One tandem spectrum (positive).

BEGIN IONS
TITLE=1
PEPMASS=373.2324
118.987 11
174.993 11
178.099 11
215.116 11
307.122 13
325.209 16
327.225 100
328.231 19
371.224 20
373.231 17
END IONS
Precursor loses CH2O2 to 327.225. Formula candidates: C18H33N2O6+ 0.41. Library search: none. Retention 12.4 min.

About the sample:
Source given for the study: environmental samples
Instrument: maXis
Study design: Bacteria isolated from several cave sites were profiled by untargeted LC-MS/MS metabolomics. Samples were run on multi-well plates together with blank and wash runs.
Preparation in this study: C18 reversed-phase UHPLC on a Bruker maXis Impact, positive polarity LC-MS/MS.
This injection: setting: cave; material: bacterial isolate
Project: Cave Bacteria Metabolic Profiling
